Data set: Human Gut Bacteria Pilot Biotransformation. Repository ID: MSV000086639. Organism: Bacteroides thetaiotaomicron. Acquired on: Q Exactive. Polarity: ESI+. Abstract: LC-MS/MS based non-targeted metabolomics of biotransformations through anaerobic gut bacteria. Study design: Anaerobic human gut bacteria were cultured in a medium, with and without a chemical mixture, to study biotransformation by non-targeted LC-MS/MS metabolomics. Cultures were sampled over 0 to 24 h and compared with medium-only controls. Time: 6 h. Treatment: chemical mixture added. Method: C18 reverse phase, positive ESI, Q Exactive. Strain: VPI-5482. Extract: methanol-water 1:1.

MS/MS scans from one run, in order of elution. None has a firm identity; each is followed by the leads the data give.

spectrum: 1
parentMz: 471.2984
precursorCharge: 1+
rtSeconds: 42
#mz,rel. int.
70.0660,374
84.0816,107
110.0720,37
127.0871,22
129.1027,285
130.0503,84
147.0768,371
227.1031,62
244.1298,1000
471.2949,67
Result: By mass alone: 147.0768 C5H11N2O3+, 130.0503 C5H8NO3+, 129.1027 C6H13N2O+, 84.0816 C5H10N+.

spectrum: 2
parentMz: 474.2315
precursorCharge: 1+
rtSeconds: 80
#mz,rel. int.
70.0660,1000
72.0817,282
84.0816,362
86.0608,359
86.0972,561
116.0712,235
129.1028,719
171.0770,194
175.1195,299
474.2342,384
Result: Likely formula C18H31N7O8 ([M+H]+, ion C18H32N7O8+). A better scan would help confirm this.

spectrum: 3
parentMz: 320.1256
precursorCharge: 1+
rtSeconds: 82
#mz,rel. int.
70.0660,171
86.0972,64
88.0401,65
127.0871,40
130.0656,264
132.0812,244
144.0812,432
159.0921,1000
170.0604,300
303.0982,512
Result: Neutral losses: NH3 to 303.0982. [M+H]+ of C15H17N3O5; probably Tryptophyl-Aspartate, NC(Cc1c[nH]c2ccccc12)C(=O)NC(CC(=O)O)C(=O)O or a near isomer.
Ranked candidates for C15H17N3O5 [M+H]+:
- Tryptophyl-Aspartate, NC(Cc1c[nH]c2ccccc12)C(=O)NC(CC(=O)O)C(=O)O 0.71
- something else 0.29

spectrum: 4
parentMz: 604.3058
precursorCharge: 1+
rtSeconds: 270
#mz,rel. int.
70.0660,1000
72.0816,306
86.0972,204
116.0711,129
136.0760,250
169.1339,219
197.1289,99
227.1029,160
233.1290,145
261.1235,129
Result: By mass alone: 169.1339 C9H17N2O+, 136.0760 C8H10NO+, 116.0711 C5H10NO2+, 86.0972 C5H12N+, 72.0816 C4H10N+.

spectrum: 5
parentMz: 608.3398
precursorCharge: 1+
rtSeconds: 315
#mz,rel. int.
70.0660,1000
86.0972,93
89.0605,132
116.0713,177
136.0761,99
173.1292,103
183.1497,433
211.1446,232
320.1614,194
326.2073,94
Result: Best ion formula, uncertain: C28H46N7O8+. A better scan would help confirm this.

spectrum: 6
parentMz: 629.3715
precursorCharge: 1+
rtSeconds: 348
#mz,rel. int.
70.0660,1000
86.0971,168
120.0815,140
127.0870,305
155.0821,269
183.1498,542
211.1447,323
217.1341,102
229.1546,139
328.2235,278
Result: By mass alone: 155.0821 C7H11N2O2+, 127.0870 C6H11N2O+, 120.0815 C8H10N+, 86.0971 C5H12N+.

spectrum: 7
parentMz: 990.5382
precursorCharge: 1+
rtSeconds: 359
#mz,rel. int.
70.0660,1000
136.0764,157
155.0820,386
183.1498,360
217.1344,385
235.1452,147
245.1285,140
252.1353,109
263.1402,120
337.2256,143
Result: By mass alone: 155.0820 C7H11N2O2+, 136.0764 C8H10NO+.

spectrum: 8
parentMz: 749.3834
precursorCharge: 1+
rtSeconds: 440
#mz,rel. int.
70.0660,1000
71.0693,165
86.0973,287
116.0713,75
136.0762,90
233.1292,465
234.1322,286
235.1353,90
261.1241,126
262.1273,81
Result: By mass alone: 136.0762 C8H10NO+, 116.0713 C5H10NO2+, 86.0973 C5H12N+.

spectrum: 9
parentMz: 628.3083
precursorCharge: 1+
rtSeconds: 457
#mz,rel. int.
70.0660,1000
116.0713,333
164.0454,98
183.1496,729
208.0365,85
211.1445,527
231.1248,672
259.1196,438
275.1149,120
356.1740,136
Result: Peaks explained: 231.1248 C12H15N4O+, 211.1445 C11H19N2O2+, 183.1496 C10H19N2O+, 70.0660 C4H8N+. Likely formula C30H41N7O8 ([M+H]+, ion C30H42N7O8+).

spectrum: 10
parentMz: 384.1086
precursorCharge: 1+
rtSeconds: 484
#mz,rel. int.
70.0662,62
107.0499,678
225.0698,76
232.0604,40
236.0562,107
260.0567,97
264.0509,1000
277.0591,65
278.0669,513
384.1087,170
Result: Tentative formulas, best first: C20H18NO7+ (score 0.89, explains 76%); C12H22N3O9S+ (score 0.10, explains 87%). Under C20H18NO7+: main product ions: 278.0669 C13H12NO6+, 264.0509 C12H10NO6+, 107.0499 C7H7O+.

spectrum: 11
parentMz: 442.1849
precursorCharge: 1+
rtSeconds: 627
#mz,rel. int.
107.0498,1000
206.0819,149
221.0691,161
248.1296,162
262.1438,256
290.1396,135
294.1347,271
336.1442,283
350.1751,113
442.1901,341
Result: By mass alone: 107.0498 C7H7O+. Tentative formulas, best first: C22H29NNaO7+ (score 0.30, explains 75%).

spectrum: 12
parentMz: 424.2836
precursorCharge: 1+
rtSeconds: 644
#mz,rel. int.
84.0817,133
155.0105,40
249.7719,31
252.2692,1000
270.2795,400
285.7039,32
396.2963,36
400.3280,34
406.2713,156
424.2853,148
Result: Main product ions: 270.2795 C17H36NO+, 252.2692 C17H34N+, 84.0817 C5H10N+. Likely formula C20H42NO6P ([M+H]+, ion C20H43NO6P+). Class: Glycerophospholipids.
